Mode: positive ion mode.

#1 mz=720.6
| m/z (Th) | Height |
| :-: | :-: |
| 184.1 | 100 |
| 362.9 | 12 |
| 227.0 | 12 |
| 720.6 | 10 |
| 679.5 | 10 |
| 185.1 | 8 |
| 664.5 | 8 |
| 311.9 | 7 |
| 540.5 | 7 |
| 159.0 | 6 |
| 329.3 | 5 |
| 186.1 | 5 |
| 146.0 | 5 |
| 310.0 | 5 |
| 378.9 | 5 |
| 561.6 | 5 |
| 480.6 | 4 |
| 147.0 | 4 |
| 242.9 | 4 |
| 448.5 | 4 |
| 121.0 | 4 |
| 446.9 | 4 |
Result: Ion C40H83NO7P+, likely [M+H]+ of C40H82NO7P; structure open. It comes off at 624 s.

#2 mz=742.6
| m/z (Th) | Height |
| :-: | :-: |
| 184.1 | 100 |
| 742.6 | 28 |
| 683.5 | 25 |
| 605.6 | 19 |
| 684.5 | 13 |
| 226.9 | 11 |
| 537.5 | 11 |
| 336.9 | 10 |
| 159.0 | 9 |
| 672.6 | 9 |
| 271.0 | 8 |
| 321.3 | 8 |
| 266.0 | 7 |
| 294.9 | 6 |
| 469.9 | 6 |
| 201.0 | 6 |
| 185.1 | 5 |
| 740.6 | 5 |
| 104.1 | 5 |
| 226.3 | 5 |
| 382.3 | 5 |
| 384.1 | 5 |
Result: Ion formula probably C42H81NO7P+. It comes off at 625 s.

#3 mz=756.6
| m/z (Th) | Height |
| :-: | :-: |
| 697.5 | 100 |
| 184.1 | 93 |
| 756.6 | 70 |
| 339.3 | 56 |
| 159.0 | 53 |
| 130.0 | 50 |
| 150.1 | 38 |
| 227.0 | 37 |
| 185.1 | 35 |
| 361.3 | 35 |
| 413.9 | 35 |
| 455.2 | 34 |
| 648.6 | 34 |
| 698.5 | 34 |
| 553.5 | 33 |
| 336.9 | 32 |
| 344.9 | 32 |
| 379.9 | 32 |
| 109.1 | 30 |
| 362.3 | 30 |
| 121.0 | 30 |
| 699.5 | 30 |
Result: Ion formula probably C42H79NO8P+. This scan alone may not settle the call. It comes off at 642 s.

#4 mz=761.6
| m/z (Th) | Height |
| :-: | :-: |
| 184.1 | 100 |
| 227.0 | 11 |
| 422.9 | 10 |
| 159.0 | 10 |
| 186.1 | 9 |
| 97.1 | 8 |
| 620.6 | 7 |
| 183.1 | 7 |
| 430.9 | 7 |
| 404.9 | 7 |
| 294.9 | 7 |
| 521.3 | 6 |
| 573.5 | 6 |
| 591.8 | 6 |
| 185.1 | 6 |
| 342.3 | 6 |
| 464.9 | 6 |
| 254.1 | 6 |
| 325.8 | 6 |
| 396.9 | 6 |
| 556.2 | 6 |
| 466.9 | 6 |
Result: Likely the lipid PC 34:1 (C42H82NO8P, [M+H]+). What was isolated is the M+1 isotope of that ion. It comes off at 649 s.

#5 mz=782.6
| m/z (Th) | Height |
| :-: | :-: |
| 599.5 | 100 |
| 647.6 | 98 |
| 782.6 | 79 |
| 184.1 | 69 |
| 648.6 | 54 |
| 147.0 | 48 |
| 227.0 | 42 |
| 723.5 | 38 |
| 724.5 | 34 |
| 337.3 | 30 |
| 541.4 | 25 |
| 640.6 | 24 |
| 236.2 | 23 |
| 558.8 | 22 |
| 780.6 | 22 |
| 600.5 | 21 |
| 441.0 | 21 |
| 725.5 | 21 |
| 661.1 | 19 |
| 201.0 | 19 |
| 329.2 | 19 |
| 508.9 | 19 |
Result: The ion is C42H82NNaO8P+. This ion alone may not settle the call. It comes off at 650 s.

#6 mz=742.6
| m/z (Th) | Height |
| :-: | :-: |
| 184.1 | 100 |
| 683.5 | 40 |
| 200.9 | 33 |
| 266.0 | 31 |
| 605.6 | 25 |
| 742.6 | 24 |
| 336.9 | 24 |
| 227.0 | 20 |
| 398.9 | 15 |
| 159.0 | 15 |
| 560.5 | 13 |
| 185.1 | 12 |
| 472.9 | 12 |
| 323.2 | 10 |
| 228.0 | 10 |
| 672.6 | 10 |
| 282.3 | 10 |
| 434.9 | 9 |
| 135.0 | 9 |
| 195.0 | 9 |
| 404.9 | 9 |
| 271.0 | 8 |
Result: Ion formula probably C42H81NO7P+. This ion alone may not settle the call. It comes off at 658 s.

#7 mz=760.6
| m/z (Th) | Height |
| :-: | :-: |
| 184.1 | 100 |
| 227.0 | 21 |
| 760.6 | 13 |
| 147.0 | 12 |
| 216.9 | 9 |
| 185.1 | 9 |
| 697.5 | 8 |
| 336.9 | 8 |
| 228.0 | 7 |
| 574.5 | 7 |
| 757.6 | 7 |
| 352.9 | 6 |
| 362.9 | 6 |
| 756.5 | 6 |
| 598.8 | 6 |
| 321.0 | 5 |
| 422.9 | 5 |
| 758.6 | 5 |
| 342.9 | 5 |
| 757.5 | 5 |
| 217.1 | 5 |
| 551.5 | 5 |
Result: Ion formula probably C42H83NO8P+. It comes off at 690 s.

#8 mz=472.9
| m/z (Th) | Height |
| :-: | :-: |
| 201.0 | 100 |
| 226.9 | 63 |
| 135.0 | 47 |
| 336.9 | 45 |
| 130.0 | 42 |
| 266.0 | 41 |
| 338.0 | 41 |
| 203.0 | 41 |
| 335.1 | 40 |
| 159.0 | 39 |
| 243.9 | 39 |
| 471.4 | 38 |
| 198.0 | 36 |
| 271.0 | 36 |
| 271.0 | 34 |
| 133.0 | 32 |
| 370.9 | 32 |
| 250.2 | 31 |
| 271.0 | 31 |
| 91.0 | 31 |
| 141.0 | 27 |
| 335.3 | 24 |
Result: Likely inorganic or metal-containing ion. It comes off at 715 s.

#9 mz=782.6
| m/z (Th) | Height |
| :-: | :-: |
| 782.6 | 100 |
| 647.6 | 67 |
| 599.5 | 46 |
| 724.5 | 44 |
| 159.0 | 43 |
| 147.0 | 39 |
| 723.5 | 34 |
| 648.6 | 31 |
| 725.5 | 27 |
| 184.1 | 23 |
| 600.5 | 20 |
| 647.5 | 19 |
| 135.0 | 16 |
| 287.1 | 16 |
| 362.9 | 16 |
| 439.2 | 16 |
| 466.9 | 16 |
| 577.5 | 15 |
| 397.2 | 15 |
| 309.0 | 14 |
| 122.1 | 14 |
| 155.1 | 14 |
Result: A weak lead: PC 34:1, C42H82NO8P, [M+Na]+. This ion alone may not settle the call. It comes off at 718 s.

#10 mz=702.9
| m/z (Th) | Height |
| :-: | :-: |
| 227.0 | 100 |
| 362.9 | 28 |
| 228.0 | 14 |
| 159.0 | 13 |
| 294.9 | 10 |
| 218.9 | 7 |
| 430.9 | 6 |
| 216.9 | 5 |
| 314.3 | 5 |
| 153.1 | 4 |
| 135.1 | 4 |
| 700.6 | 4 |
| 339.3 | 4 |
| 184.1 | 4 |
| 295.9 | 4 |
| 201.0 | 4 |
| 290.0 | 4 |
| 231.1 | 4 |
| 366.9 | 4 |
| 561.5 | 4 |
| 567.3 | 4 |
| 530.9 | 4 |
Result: Reads as salt cluster ion (C10O10F15Na6+). It comes off at 720 s.

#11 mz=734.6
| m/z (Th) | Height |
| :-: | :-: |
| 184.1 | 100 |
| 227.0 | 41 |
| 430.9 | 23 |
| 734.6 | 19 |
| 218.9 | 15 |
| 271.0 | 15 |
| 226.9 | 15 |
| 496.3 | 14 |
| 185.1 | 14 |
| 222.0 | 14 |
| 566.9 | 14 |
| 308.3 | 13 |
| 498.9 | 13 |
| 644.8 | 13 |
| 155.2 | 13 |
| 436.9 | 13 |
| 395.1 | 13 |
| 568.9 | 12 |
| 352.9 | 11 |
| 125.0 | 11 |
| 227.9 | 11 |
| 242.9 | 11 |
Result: A weak lead: PC 32:0, C40H80NO8P, [M+H]+. It comes off at 722 s.

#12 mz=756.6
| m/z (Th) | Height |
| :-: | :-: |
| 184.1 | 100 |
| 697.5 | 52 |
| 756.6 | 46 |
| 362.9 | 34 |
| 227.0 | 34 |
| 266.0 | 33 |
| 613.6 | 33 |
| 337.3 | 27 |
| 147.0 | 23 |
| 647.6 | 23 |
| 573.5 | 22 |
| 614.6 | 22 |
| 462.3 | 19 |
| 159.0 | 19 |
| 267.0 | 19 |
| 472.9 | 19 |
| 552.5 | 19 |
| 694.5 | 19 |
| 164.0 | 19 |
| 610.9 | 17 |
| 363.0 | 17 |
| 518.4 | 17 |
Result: A weak lead: PC 34:3, C42H79NO8P, [M]+. It comes off at 722 s.

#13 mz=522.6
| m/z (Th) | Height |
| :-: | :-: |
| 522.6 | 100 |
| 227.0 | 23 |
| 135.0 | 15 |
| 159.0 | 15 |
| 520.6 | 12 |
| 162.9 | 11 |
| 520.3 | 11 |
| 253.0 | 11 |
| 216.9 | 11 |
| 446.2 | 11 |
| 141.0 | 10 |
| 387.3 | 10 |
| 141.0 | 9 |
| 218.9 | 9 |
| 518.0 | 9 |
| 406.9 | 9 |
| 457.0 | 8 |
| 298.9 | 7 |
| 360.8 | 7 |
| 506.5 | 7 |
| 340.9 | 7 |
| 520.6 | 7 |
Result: Likely inorganic or metal-containing ion. It comes off at 729 s.

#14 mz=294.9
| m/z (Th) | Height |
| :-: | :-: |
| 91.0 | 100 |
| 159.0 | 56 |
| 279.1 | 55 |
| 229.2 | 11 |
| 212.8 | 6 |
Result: Likely inorganic or metal-containing ion. It comes off at 733 s.

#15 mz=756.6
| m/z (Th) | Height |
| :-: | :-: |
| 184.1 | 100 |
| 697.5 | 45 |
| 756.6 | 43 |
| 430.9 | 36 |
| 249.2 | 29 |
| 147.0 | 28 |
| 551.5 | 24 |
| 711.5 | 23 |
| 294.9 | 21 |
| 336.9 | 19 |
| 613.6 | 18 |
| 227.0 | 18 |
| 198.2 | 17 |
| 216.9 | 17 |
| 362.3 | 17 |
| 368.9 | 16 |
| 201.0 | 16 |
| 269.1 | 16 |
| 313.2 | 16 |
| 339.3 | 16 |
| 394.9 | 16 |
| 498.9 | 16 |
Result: A weak lead: PC 34:3, C42H79NO8P, [M]+. It comes off at 746 s.

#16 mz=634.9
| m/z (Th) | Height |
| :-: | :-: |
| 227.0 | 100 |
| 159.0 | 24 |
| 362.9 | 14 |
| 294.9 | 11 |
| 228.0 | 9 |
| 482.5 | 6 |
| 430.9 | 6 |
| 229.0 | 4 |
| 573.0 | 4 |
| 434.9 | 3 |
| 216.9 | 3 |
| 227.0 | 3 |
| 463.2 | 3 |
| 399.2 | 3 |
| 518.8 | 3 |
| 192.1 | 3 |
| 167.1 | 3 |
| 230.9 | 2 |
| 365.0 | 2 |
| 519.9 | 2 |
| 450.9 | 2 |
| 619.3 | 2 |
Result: Likely inorganic or metal-containing ion. It comes off at 771 s.

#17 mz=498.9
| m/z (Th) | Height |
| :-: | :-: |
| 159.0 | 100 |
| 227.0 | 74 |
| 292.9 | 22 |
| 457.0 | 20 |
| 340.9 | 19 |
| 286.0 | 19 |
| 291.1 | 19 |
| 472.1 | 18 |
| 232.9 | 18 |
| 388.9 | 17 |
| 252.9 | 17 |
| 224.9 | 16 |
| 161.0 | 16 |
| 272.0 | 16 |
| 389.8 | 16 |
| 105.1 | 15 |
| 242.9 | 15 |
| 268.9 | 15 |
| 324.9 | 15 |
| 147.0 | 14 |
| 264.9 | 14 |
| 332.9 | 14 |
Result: Likely inorganic or metal-containing ion. It comes off at 794 s.

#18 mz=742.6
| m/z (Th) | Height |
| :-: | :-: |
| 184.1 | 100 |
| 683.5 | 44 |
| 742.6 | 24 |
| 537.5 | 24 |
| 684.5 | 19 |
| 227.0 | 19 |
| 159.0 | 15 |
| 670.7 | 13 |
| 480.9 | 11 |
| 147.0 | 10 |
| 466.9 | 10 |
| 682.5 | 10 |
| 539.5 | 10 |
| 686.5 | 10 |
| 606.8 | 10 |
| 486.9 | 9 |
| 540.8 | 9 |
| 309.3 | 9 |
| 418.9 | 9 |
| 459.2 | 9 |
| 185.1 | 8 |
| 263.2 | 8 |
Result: Ion formula probably C42H81NO7P+. It comes off at 795 s.

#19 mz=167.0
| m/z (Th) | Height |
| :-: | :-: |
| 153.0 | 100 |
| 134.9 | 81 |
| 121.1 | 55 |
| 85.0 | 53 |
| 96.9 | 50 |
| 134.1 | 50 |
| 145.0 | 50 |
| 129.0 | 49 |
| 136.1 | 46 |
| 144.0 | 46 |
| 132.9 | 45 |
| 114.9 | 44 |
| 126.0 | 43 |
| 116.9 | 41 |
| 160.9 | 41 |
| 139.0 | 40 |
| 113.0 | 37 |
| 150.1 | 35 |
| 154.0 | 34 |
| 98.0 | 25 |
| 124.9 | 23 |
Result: Likely inorganic or metal-containing ion. It comes off at 800 s.

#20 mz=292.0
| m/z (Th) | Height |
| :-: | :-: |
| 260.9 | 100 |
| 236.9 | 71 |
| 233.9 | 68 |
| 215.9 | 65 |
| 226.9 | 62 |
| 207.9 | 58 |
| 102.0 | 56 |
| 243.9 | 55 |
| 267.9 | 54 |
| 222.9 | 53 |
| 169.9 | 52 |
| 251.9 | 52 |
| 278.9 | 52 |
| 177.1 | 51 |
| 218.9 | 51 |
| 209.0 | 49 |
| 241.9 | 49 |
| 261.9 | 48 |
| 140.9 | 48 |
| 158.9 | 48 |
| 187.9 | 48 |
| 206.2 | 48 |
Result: Likely inorganic or metal-containing ion. It comes off at 818 s.

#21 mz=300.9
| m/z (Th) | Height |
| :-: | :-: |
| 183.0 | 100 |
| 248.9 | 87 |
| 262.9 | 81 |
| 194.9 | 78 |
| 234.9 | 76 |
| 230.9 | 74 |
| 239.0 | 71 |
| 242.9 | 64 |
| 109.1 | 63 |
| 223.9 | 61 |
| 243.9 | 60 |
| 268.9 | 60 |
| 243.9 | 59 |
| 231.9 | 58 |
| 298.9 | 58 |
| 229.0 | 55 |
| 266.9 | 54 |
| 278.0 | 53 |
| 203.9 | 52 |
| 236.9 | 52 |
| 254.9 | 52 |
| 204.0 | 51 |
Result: Likely inorganic or metal-containing ion. It comes off at 828 s.

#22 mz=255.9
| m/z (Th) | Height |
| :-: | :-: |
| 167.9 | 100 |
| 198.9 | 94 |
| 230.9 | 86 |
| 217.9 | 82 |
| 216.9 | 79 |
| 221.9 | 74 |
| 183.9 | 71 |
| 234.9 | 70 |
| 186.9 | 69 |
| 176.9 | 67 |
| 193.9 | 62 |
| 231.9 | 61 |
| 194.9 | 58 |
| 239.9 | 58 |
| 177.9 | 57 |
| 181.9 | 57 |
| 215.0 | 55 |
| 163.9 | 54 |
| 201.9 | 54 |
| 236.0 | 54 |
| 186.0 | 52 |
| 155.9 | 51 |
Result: Likely inorganic or metal-containing ion. It comes off at 829 s.

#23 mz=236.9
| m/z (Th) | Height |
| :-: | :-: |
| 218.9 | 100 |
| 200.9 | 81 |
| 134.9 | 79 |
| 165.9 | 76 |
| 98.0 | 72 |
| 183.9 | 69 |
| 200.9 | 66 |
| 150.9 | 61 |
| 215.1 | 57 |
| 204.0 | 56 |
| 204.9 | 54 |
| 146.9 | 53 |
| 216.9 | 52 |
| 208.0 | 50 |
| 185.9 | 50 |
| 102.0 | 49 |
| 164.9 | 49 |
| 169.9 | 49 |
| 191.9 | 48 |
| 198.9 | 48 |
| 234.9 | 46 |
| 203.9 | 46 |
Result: Likely inorganic or metal-containing ion. It comes off at 833 s.

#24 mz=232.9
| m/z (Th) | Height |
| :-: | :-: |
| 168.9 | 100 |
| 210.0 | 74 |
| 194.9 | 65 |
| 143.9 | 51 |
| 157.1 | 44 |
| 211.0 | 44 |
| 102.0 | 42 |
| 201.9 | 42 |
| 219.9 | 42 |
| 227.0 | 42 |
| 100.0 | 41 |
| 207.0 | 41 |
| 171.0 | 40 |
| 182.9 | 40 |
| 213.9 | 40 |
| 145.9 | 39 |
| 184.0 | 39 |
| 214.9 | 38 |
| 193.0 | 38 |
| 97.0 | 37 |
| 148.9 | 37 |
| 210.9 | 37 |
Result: Likely inorganic or metal-containing ion. It comes off at 835 s.

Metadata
Sample origin: Homo sapiens
MS platform: maXis
Clinical group: cystic fibrosis
Material: sputum
Extract: ethyl acetate then methanol
Method: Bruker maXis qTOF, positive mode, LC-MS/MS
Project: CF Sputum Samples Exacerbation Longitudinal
Keywords: cystic fibrosis, sputum
MassIVE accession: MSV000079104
